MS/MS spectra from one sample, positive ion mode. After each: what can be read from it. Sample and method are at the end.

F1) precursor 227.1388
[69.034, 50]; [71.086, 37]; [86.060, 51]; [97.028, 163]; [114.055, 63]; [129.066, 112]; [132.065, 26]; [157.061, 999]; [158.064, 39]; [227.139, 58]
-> [M+H]+ of C11H18N2O3, probably pentobarbital, CCCC(C)C1(CC)C(=O)NC(=O)NC1=O. Class: Azolidines. Confidence 0.74. RT 4.0 min.
Ranked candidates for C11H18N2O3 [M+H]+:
  pentobarbital, CCCC(C)C1(CC)C(=O)NC(=O)NC1=O 74%
  something else 26%
Fragment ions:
  m/z 69.034 C4H5O+ (C7H14N2O2 lost)
  m/z 86.060 C4H8NO+ (C7H11NO2 lost)
  m/z 97.028 C5H5O2+ (C6H14N2O lost)
  m/z 114.055 C5H8NO2+ (C6H11NO lost)
  m/z 129.066 C5H9N2O2+ (C6H10O lost)
  m/z 157.061 C6H9N2O3+ (C5H10 lost)
  m/z 227.139 C11H19N2O3+ (precursor)

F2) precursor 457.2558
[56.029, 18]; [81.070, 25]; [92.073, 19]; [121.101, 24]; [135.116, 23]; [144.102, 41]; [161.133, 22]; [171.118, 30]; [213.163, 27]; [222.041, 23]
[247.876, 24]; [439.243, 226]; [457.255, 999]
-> Ion formula C25H38NaO6+; adduct and structure open. A better scan would help confirm this. RT 4.2 min.

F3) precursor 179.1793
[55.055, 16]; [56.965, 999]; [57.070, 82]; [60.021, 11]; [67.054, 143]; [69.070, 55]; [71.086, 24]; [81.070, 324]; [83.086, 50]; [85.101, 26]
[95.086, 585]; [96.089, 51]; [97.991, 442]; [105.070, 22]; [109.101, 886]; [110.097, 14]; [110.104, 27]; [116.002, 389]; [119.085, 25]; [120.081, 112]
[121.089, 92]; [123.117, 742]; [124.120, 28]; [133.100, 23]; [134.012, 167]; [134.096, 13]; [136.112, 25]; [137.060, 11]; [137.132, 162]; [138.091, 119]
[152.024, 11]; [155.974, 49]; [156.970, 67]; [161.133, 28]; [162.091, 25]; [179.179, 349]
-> Precursor loses C3H6 to 137.132, C4H8 to 123.117. Fragments with one fitting formula: 137.132 C10H17+, 123.117 C9H15+, 109.101 C8H13+, 95.086 C7H11+, 83.086 C6H11+, 81.070 C6H9+, 69.070 C5H9+, 67.054 C5H7+, 57.070 C4H9+. Formula: undetermined. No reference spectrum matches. RT 4.1 min.

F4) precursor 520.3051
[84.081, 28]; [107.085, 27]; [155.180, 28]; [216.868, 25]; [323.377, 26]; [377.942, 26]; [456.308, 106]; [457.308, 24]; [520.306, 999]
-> Best ion formula, uncertain: C27H47NNaO5S+. A better scan would help confirm this. Confidence 0.53. RT 4.0 min.
Fragment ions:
  m/z 84.081 C5H10N+
  m/z 107.085 C8H11+
  m/z 155.180 C11H23+
  m/z 456.308 C26H43NNaO4+ (CH4OS lost)
  m/z 520.306 C27H47NNaO5S+ (precursor)

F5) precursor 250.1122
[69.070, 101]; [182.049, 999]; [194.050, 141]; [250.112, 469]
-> [M+H]+ of C11H15N5S; best candidate, uncertain: N-(3-methylbut-2-enyl)-2-methylsulfanyl-7H-purin-6-amine, CSc1nc(NCC=C(C)C)c2[nH]cnc2n1. Confidence 0.62. RT 4.2 min.
Ranked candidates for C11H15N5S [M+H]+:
  N-(3-methylbut-2-enyl)-2-methylsulfanyl-7H-purin-6-amine, CSc1nc(NCC=C(C)C)c2[nH]cnc2n1 62%
  something else 38%
Fragment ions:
  m/z 69.070 C5H9+ (C6H7N5S lost)
  m/z 182.049 C6H8N5S+ (C5H8 lost)
  m/z 194.050 C7H8N5S+ (C4H8 lost)
  m/z 250.112 C11H16N5S+ (precursor)

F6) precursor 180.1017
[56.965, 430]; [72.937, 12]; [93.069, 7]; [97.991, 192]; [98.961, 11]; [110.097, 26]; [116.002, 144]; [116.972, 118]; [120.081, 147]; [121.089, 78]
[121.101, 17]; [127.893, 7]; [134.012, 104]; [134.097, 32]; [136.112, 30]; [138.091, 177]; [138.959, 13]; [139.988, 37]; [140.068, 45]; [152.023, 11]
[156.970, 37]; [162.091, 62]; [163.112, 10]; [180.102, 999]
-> Ion formula C10H14NO2+; adduct and structure open. RT 4.3 min.

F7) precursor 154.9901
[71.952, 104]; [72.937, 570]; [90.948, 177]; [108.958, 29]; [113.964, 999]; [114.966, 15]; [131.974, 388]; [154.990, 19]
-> Likely inorganic or metal-containing ion. Confidence 0.80. RT 4.5 min.

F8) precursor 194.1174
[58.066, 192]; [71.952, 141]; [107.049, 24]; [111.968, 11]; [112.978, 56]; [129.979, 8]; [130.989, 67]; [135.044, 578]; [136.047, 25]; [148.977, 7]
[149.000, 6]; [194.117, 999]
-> C11H16NO2+; most likely C11H16NO2 as [M]+. No structure assigned. Confidence 0.81. RT 4.0 min.
Ranked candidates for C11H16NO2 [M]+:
  (4-carboxyphenyl)methyl-trimethylazanium, C[N+](C)(C)Cc1ccc(C(=O)O)cc1 48%
  (3-carboxyphenyl)methyl-trimethylazanium, C[N+](C)(C)Cc1cccc(C(=O)O)c1 3%
  something else 49%
Fragment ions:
  m/z 58.066 C3H8N+ (C8H8O2 lost)
  m/z 107.049 C7H7O+ (C4H9NO lost)
  m/z 135.044 C8H7O2+ (C3H9N lost)
  m/z 194.117 C11H16NO2+ (precursor)

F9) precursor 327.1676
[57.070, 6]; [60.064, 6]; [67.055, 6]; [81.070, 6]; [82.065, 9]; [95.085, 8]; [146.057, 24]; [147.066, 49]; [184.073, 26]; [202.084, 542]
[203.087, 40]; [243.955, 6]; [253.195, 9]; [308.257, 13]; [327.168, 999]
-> Best ion formula, uncertain: C17H24N2NaO3+. Confidence 0.69. RT 3.9 min.
Fragment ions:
  m/z 146.057 C7H9NNaO+ (C10H15NO2 lost)
  m/z 184.073 C10H11NNaO+ (C7H13NO2 lost)
  m/z 202.084 C10H13NNaO2+ (C7H11NO lost)
  m/z 327.168 C17H24N2NaO3+ (precursor)

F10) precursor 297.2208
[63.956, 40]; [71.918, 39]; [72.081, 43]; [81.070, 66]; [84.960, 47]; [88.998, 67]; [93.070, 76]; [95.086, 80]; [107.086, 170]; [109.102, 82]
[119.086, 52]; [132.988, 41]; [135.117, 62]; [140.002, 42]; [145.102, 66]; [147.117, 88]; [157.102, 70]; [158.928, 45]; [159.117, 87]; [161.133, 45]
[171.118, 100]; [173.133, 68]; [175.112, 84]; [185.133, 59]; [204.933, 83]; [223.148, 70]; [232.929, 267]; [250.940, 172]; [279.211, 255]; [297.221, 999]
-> Ion formula C21H29O+; adduct and structure open. Confidence 0.94. RT 4.0 min.
Ranked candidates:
  Alfaxalone, CC(=O)C1CCC2C3CCC4CC(O)CCC4(C)C3C(=O)CC12C as [M+H-2H2O]+ 26%
  CC(O)C1CCC2C3=CC=C4CC(O)CC(O)C4(C)C3CCC21C as [M+H-2H2O]+ 18%
  CC(O)C1=CCC2C3CC=C4C(O)C(O)CCC4(C)C3CCC12C as [M+H-2H2O]+ 9%
  16-Dehydropregnenolone, CC(=O)C1=CCC2C3CC=C4CC(O)CCC4(C)C3CCC12C as [M+H-H2O]+ 8%
  CC(=O)C1CCC2C3=CC=C4C=CCCC4(C)C3CCC12C as [M+H]+ 6%
  something else 33%
Fragment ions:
  m/z 81.070 C6H9+
  m/z 93.070 C7H9+
  m/z 95.086 C7H11+
  m/z 107.086 C8H11+ (C13H18O lost)
  m/z 109.102 C8H13+ (C13H16O lost)
  m/z 119.086 C9H11+ (C12H18O lost)
  m/z 135.117 C10H15+ (C11H14O lost)
  m/z 145.102 C11H13+ (C10H16O lost)
  m/z 147.117 C11H15+ (C10H14O lost)
  m/z 157.102 C12H13+ (C9H16O lost)
  m/z 159.117 C12H15+ (C9H14O lost)
  m/z 161.133 C12H17+ (C9H12O lost)
  m/z 171.118 C13H15+ (C8H14O lost)
  m/z 173.133 C13H17+ (C8H12O lost)
  m/z 175.112 C12H15O+ (C9H14 lost)
  m/z 185.133 C14H17+ (C7H12O lost)
  m/z 223.148 C17H19+ (C4H10O lost)
  m/z 279.211 C21H27+ (H2O lost)
  m/z 297.221 C21H29O+ (precursor)

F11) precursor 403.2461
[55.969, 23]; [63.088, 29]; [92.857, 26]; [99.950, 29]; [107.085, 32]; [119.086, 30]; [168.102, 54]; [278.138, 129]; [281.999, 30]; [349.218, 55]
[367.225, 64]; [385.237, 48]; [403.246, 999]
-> Best ion formula, uncertain: C24H35O5+. A better scan would help confirm this. RT 4.0 min.

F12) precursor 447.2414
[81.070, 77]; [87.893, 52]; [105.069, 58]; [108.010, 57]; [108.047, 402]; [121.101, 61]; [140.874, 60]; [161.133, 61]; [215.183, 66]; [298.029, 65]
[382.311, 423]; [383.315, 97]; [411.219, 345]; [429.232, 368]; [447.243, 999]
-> Precursor loses H2O to 429.232, 2 H2O to 411.219. Fragments with one fitting formula: 161.133 C12H17+, 121.101 C9H13+, 81.070 C6H9+. Formula: undetermined. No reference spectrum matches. RT 4.4 min.

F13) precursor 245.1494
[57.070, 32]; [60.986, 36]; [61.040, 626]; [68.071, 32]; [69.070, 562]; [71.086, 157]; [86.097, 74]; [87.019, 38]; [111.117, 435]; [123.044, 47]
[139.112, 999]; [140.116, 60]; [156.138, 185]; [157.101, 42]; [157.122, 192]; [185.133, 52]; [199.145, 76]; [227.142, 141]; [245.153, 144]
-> [M+H]+ of C11H20N2O4; best candidate, uncertain: 2-(carbamoylcarbamoyl)-2-ethyl-3-methylhexanoic acid, CCCC(C)C(CC)(C(=O)O)C(=O)NC(N)=O. Class: Carboxylic acids and derivatives. Confidence 0.66. RT 4.2 min.
Ranked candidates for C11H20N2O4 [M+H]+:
  2-(carbamoylcarbamoyl)-2-ethyl-3-methylhexanoic acid, CCCC(C)C(CC)(C(=O)O)C(=O)NC(N)=O 66%
  something else 34%
Fragment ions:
  m/z 69.070 C5H9+ (C6H12N2O4 lost)
  m/z 71.086 C5H11+ (C6H10N2O4 lost)
  m/z 86.097 C5H12N+ (C6H9NO4 lost)
  m/z 111.117 C8H15+ (C3H6N2O4 lost)
  m/z 123.044 C7H7O2+ (C4H14N2O2 lost)
  m/z 139.112 C9H15O+ (C2H6N2O3 lost)
  m/z 156.138 C9H18NO+ (C2H3NO3 lost)
  m/z 157.122 C9H17O2+ (C2H4N2O2 lost)

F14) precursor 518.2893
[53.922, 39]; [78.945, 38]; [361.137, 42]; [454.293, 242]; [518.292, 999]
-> Best ion formula, uncertain: C27H45NNaO5S+. A better scan would help confirm this. Confidence 0.78. RT 4.0 min.
Fragment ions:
  m/z 454.293 C26H41NNaO4+ (CH4OS lost)
  m/z 518.292 C27H45NNaO5S+ (precursor)

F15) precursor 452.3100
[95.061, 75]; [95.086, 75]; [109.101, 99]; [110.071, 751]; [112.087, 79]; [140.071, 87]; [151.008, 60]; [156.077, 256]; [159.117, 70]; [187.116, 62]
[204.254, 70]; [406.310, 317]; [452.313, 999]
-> C24H42N3O5+; most likely C24H41N3O5 as [M+H]+. No structure assigned. Confidence 0.73. RT 4.0 min.
Ranked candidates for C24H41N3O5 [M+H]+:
  O=C(O)CCCCCCCCCCCCCCCCC(=O)NC(Cc1cnc[nH]1)C(=O)O (in silico) 22%
  something else 78%
Fragment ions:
  m/z 95.061 C5H7N2+
  m/z 95.086 C7H11+
  m/z 109.101 C8H13+
  m/z 110.071 C5H8N3+
  m/z 112.087 C5H10N3+
  m/z 140.071 C7H10NO2+
  m/z 156.077 C6H10N3O2+
  m/z 159.117 C12H15+
  m/z 452.313 C24H42N3O5+ (precursor)

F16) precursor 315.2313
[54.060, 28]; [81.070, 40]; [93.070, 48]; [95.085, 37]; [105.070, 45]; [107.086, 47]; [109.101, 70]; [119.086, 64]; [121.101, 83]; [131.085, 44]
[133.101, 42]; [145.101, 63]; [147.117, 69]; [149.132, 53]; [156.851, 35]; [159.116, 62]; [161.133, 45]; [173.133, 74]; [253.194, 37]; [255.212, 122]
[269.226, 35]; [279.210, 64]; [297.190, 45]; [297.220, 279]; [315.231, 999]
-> Ion formula C21H31O2+; adduct and structure open. Class: Steroids and steroid derivatives. Confidence 1.00. RT 4.3 min.
Ranked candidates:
  5beta-dihydrodeoxycorticosterone, CC12CCC(=O)CC1CCC1C2CCC2(C)C(C(=O)CO)CCC12 as [M+H-H2O]+ 30%
  16-Dehydropregnenolone, CC(=O)C1=CCC2C3CC=C4CC(O)CCC4(C)C3CCC12C as [M+H]+ 19%
  Tetrahydrodeoxycortisol, CC12CCC(O)CC1CCC1C2CCC2(C)C1CCC2(O)C(=O)CO as [M+H-2H2O]+ 7%
  CC(=O)C1=CCC2C3CCC4CC(O)(O)CCC4(C)C3CCC12C as [M+H-H2O]+ 3%
  something else 41%
Fragment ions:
  m/z 81.070 C6H9+
  m/z 93.070 C7H9+
  m/z 95.085 C7H11+
  m/z 105.070 C8H9+
  m/z 107.086 C8H11+
  m/z 109.101 C8H13+
  m/z 119.086 C9H11+ (C12H20O2 lost)
  m/z 121.101 C9H13+ (C12H18O2 lost)
  m/z 131.085 C10H11+ (C11H20O2 lost)
  m/z 133.101 C10H13+ (C11H18O2 lost)
  m/z 145.101 C11H13+ (C10H18O2 lost)
  m/z 147.117 C11H15+ (C10H16O2 lost)
  m/z 149.132 C11H17+ (C10H14O2 lost)
  m/z 159.116 C12H15+ (C9H16O2 lost)
  m/z 161.133 C12H17+ (C9H14O2 lost)
  m/z 173.133 C13H17+ (C8H14O2 lost)
  m/z 253.194 C19H25+ (C2H6O2 lost)
  m/z 269.226 C20H29+ (CH2O2 lost)
  m/z 279.210 C21H27+ (2 H2O lost)
  m/z 315.231 C21H31O2+ (precursor)

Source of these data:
Organism or sample type: Rattus norvegicus
MS platform: Q Exactive
Preparation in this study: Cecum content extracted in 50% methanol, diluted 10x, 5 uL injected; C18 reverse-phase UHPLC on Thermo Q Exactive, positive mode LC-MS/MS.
This injection: extract: 50% MeOH; material: cecum; setting: site MI; method: C18 reverse phase, positive mode, Q Exactive
Dataset: CMI - SEED - Cecum Metabolomics
Tags: rat, cecum, SEED, CMI
